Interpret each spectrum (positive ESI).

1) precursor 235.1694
	137.096  100 = C9H13O+ (loss of C6H10O)
	125.097  32 = C8H13O+
	162.092  30
	151.112  24 = C10H15O+ (loss of C5H8O)
	190.088  20
	134.098  18
	109.101  17 = C8H13+
	148.077  13
	138.100  12
	107.086  11 = C8H11+
What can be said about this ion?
C15H23O2+; most likely C15H22O2 as [M+H]+. No structure assigned. RT = 357 s.
Ranked candidates for C15H22O2 [M+H]+: 0.29 CC(C)=CC(=O)CC(C)C1CCC(C)=CC1=O; 0.71 something else

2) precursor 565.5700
	282.279  100 = C18H36NO+
	310.310  93 = C20H40NO+
	299.304  34
	283.282  31
	327.336  29 = C20H43N2O+
	311.315  23
	309.327  23 = C20H41N2+
	281.298  22 = C18H37N2+
	565.572  8 = precursor
	328.338  7
What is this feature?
[M+H]+ of C36H72N2O2; a weak lead is N-[2-(hexadecanoylamino)ethyl]octadecanamide, CCCCCCCCCCCCCCCCCC(=O)NCCNC(=O)CCCCCCCCCCCCCCC or something close to it. Class: Fatty Acyls. RT = 782 s.
Ranked candidates for C36H72N2O2 [M+H]+: 0.64 N-[2-(hexadecanoylamino)ethyl]octadecanamide, CCCCCCCCCCCCCCCCCC(=O)NCCNC(=O)CCCCCCCCCCCCCCC; 0.36 something else

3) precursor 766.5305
	133.086  100 = C6H13O3+
	291.233  87 = C19H31O2+
	766.531  78 = precursor
	247.206  72 = C17H27O+
	177.113  41 = C8H17O4+
	89.060  38 = C4H9O2+
	749.505  35 = C39H73O13+ (loss of NH3)
	292.236  17
	165.092  17 = C10H13O2+
	750.507  17
Annotation?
Best ion formula, uncertain: C39H76NO13+. RT = 455 s.
Ranked candidates for C39H72O13 [M+NH4]+: 0.48 CCCCCCCCCc1ccc(OCCOCCOCCOCCOCCOCCOCCOCCOCCOCCOCCOCCO)cc1; 0.52 something else

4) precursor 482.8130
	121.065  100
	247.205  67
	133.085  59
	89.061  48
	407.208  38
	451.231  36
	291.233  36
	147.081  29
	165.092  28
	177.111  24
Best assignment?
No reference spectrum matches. No confident formula. By mass alone: 89.061 C4H9O2+. Often a marker: 89.061 (polyethylene glycol unit); isomers are possible. RT = 450 s

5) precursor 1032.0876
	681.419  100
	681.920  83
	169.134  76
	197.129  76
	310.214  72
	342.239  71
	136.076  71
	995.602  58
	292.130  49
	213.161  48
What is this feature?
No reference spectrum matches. No confident formula. RT = 311 s

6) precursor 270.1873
	242.190  100 = C17H24N+ (loss of CO)
	184.112  80 = C13H14N+ (loss of C5H10O)
	214.160  57 = C15H20N+ (loss of C3H4O)
	200.143  51 = C14H18N+ (loss of C4H6O)
	172.114  28 = C12H14N+ (loss of C6H10O)
	243.192  24
	144.081  17 = C10H10N+
	270.185  17 = precursor
	185.117  11
	198.130  10 = C14H16N+ (loss of C4H8O)
Identity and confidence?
C18H24NO+; most likely C18H23NO as [M+H]+. No structure assigned. RT = 446 s

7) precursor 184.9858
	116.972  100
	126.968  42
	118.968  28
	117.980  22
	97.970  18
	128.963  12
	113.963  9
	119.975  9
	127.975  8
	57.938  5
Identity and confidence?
Likely inorganic or metal-containing ion. RT = 794 s

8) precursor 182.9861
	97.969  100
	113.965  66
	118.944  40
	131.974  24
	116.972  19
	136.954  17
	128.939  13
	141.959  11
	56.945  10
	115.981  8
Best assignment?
Likely inorganic or metal-containing ion. RT = 801 s

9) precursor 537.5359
	282.279  100 = C18H36NO+
	283.283  22
	299.306  21 = C18H39N2O+
	281.294  11
	300.310  7
Annotation?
[M+H]+ of C34H68N2O2; a weak lead is N-[2-(hexadecanoylamino)ethyl]hexadecanamide, CCCCCCCCCCCCCCCC(=O)NCCNC(=O)CCCCCCCCCCCCCCC or something close to it. Class: Fatty Acyls. RT = 716 s.
Ranked candidates for C34H68N2O2 [M+H]+: 0.68 N-[2-(hexadecanoylamino)ethyl]hexadecanamide, CCCCCCCCCCCCCCCC(=O)NCCNC(=O)CCCCCCCCCCCCCCC; 0.32 something else

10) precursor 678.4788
	291.233  100 = C19H31O2+
	133.086  91 = C6H13O3+
	247.206  81 = C17H27O+
	678.478  46 = precursor
	177.113  43 = C8H17O4+
	661.451  39 = C35H65O11+ (loss of NH3)
	89.060  34 = C4H9O2+
	165.091  25 = C10H13O2+
	292.236  23
	248.209  17
Annotation?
[M+NH4]+ of C35H64O11; a weak lead is CCCCCCCCCc1ccc(OCCOCCOCCOCCOCCOCCOCCOCCOCCOCCO)cc1 or something close to it. RT = 455 s.
Ranked candidates for C35H64O11 [M+NH4]+: 0.27 CCCCCCCCCc1ccc(OCCOCCOCCOCCOCCOCCOCCOCCOCCOCCO)cc1; 0.16 CCCCCCC(C)(C)c1ccc(OCCOCCOCCOCCOCCOCCOCCOCCOCCOCCO)cc1; 0.04 CC(C)CC(C)CC(C)c1ccc(OCCOCCOCCOCCOCCOCCOCCOCCOCCOCCO)cc1; 0.53 something else

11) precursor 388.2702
	123.081  100 = C8H11O+
	277.217  65 = C18H29O2+
	259.207  57 = C18H27O+
	119.086  55 = C9H11+
	147.080  46 = C10H11O+
	153.129  42 = C10H17O+
	137.096  39 = C9H13O+
	107.086  37 = C8H11+
	135.117  36 = C10H15+
	93.071  32 = C7H9+
What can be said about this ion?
Tentatively the lipid FA 18:1;O3 amide of glycine (C20H37NO6, [M+H]+). RT = 321 s

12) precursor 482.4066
	133.086  100
	283.176  61 = C12H27O7+
	89.060  56
	177.111  30
	480.549  26
	284.181  19
	239.150  14 = C10H23O6+
What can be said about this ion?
C25H56NO7+; most likely C25H52O7 as [M+NH4]+. No structure assigned. Class: Organooxygen compounds. RT = 487 s.
Ranked candidates for C25H52O7 [M+NH4]+: 0.27 CCCCCCCCCCCCCOCCOCCOCCOCCOCCOCCO; 0.08 CCCCCCCCCCCC(C)OCCOCCOCCOCCOCCOCCO (in silico); 0.65 something else

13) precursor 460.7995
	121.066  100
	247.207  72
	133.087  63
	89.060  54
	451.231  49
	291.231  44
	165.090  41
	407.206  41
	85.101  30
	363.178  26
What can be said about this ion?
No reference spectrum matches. No confident formula. By mass alone: 121.066 C8H9O+, 89.060 C4H9O2+, 85.101 C6H13+. Often a marker: 89.060 (polyethylene glycol unit); isomers are possible. RT = 451 s

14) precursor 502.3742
	247.206  100 = C17H27O+
	133.087  70
	121.065  64 = C8H9O+
	291.231  56
	165.091  55 = C10H13O2+
	359.208  37 = C18H31O7+
	147.081  29 = C10H11O+
	177.113  27
	89.060  21
	209.119  20 = C12H17O3+
Which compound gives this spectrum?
[M+NH4]+ of C27H48O7; a weak lead is CCCCCCCCCc1ccc(OCCOCCOCCOCCOCCOCCO)cc1 or something close to it. Class: Benzene and substituted derivatives. RT = 460 s.
Ranked candidates for C27H48O7 [M+NH4]+: 0.37 CCCCCCCCCc1ccc(OCCOCCOCCOCCOCCOCCO)cc1; 0.29 CCCCCCC(C)(C)c1ccc(OCCOCCOCCOCCOCCOCCO)cc1; 0.04 CCC(C)CCC(CC)c1ccc(OCCOCCOCCOCCOCCOCCO)cc1; 0.30 something else

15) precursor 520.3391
	184.074  100 = C5H15NO4P+
	339.289  45 = C21H39O3+
	520.340  25 = precursor
	104.108  22 = C5H14NO+
	146.982  18
	313.274  17 = C19H37O3+
	459.250  15
	518.325  8
	125.001  7 = C2H6O4P+
	340.297  6
Annotation?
Tentatively the lipid LPC 18:2 (C26H50NO7P, [M+H]+). RT = 414 s

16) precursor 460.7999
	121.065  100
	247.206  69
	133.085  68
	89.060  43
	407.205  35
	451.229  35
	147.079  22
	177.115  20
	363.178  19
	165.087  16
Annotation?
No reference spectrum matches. No confident formula. By mass alone: 89.060 C4H9O2+. Often a marker: 89.060 (polyethylene glycol unit); isomers are possible. RT = 452 s

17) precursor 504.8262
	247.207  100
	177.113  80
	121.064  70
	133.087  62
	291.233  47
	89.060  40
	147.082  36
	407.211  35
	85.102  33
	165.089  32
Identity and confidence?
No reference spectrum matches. No confident formula. By mass alone: 89.060 C4H9O2+, 85.102 C6H13+. Often a marker: 89.060 (polyethylene glycol unit); isomers are possible. RT = 448 s

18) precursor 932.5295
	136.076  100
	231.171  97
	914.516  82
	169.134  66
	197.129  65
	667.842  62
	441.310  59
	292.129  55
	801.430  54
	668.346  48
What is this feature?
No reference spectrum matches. No confident formula. Neutral losses: H2O to 914.516. RT = 331 s

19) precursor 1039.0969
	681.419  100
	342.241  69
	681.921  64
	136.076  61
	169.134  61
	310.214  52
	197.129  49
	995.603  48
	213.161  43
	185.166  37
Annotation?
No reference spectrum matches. No confident formula. RT = 311 s

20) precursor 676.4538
	184.074  100 = C5H15NO4P+
	676.454  13 = precursor
	185.076  6
Best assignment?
Best ion formula, uncertain: C35H67NO9P+. Class: Glycerophospholipids. RT = 486 s

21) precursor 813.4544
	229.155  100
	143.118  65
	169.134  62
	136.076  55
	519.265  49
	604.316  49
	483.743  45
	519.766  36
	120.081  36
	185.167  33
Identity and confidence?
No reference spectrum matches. No confident formula. By mass alone: 120.081 C8H10N+. Often a marker: 120.081 (phenylalanine immonium); isomers are possible. RT = 307 s

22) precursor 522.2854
	337.276  100 = C21H37O3+
	338.278  27
	184.074  16 = C5H15NO4P+
	350.277  8
	339.277  5
	107.086  5 = C8H11+
What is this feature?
Tentatively the lipid LPS 18:2 (C24H44NO9P, [M+H]+). RT = 393 s

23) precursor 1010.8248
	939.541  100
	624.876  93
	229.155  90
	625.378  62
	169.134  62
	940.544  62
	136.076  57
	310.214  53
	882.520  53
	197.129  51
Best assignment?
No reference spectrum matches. No confident formula. RT = 306 s

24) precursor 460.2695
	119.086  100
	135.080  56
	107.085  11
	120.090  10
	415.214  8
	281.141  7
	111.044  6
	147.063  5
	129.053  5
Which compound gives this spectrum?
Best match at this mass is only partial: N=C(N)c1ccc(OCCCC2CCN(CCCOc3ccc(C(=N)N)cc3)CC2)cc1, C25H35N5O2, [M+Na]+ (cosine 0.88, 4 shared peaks). No confident formula. By mass alone: 119.086 C9H11+. RT = 379 s

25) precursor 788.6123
	184.074  100 = C5H15NO4P+
	785.502  39
	786.509  16
	788.615  11 = precursor
	185.078  5
Which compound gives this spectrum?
C44H87NO8P+; most likely C44H86NO8P as [M+H]+. No structure assigned. Class: Glycerophospholipids. RT = 469 s

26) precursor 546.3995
	247.206  100 = C17H27O+
	291.232  86 = C19H31O2+
	133.086  71
	121.065  43 = C8H9O+
	165.091  43 = C10H13O2+
	89.060  34
	403.234  31 = C20H35O8+
	529.374  25 = C29H53O8+ (loss of NH3)
	177.112  23
	147.080  19 = C10H11O+
Best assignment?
[M+NH4]+ of C29H52O8; a weak lead is CCCCCCCCCc1ccc(OCCOCCOCCOCCOCCOCCOCCO)cc1 or something close to it. RT = 458 s.
Ranked candidates for C29H52O8 [M+NH4]+: 0.21 CCCCCCCCCc1ccc(OCCOCCOCCOCCOCCOCCOCCO)cc1; 0.17 CCCCCCC(C)(C)c1ccc(OCCOCCOCCOCCOCCOCCOCCO)cc1; 0.62 something else

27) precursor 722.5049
	291.232  100 = C19H31O2+
	133.086  99 = C6H13O3+
	247.206  80 = C17H27O+
	722.504  66 = precursor
	177.113  43 = C8H17O4+
	89.060  41 = C4H9O2+
	705.477  36 = C37H69O12+ (loss of NH3)
	292.235  24
	165.091  21 = C10H13O2+
	147.081  17 = C10H11O+
What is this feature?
[M+NH4]+ of C37H68O12; a weak lead is CCCCCCCCCc1ccc(OCCOCCOCCOCCOCCOCCOCCOCCOCCOCCOCCO)cc1 or something close to it. RT = 455 s.
Ranked candidates for C37H68O12 [M+NH4]+: 0.27 CCCCCCCCCc1ccc(OCCOCCOCCOCCOCCOCCOCCOCCOCCOCCOCCO)cc1; 0.14 CCCCCCC(C)(C)c1ccc(OCCOCCOCCOCCOCCOCCOCCOCCOCCOCCOCCO)cc1; 0.03 CCC(C)CCC(CC)c1ccc(OCCOCCOCCOCCOCCOCCOCCOCCOCCOCCOCCO)cc1; 0.56 something else

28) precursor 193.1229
	91.055  100 = C7H7+
	105.045  63
	137.060  47 = C8H9O2+ (loss of C4H8)
	105.071  43 = C8H9+ (loss of C4H8O2)
	147.117  40 = C11H15+ (loss of CH2O2)
	77.040  33 = C6H5+
	93.071  25 = C7H9+
	119.049  19 = C8H7O+ (loss of C4H10O)
	138.065  18
	109.066  17 = C7H9O+ (loss of C5H8O)
Best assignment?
[M+H]+ of C12H16O2; best candidate, uncertain: Senkyunolide A, CCCCC1OC(=O)C2=C1CCC=C2. RT = 352 s.
Ranked candidates for C12H16O2 [M+H]+: 0.56 Senkyunolide A, CCCCC1OC(=O)C2=C1CCC=C2; 0.05 3-butan-2-yl-4,5-dihydro-3H-2-benzofuran-1-one, CCC(C)C1OC(=O)C2=C1CCC=C2; 0.39 something else

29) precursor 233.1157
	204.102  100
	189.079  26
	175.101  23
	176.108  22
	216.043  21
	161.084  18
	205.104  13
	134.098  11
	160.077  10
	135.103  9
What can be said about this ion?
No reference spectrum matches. No confident formula. By mass alone: 135.103 C6H15O3+. RT = 309 s

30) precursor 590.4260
	291.232  100 = C19H31O2+
	247.206  95 = C17H27O+
	133.086  81
	177.113  40
	89.061  37
	165.091  31 = C10H13O2+
	573.398  30 = C31H57O9+ (loss of NH3)
	121.065  26 = C8H9O+
	292.236  24
	447.260  21 = C22H39O9+
Which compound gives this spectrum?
[M+NH4]+ of C31H56O9; a weak lead is CCCCCCCCCc1ccc(OCCOCCOCCOCCOCCOCCOCCOCCO)cc1 or something close to it. Class: Benzene and substituted derivatives. RT = 457 s.
Ranked candidates for C31H56O9 [M+NH4]+: 0.19 CCCCCCC(C)(C)c1ccc(OCCOCCOCCOCCOCCOCCOCCOCCO)cc1; 0.19 CCCCCCCCCc1ccc(OCCOCCOCCOCCOCCOCCOCCOCCO)cc1; 0.62 something else

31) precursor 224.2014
	224.201  100 = precursor
	168.140  48 = C10H18NO+ (loss of C4H8)
	151.113  25 = C10H15O+ (loss of C4H11N)
	98.060  20 = C5H8NO+
	81.070  15 = C6H9+
	109.101  15 = C8H13+
	133.102  13
	81.035  10 = C5H5O+
	109.065  9 = C7H9O+
	95.050  7 = C6H7O+
Which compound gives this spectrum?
Probably FA 10:2 amide of isobutylamine, C14H25NO, as [M+H]+. RT = 406 s

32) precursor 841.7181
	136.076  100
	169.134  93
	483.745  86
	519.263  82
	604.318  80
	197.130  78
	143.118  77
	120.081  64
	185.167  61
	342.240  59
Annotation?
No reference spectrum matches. No confident formula. By mass alone: 120.081 C8H10N+. Often a marker: 120.081 (phenylalanine immonium); isomers are possible. RT = 316 s

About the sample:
Source given for the study: food metagenome
MS platform: maXis
Study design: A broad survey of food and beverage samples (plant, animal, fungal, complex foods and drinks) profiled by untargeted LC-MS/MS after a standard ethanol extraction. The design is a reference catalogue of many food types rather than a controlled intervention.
Run details: extract: ethanol-water (19:1); food category: beverage_nonalcoholic; material: beverage; method: C18 reverse phase UHPLC, ESI positive, Bruker maXis impact HD; setting: solid material, frozen
Project: GFOP - Food - Beverage - Data set 1
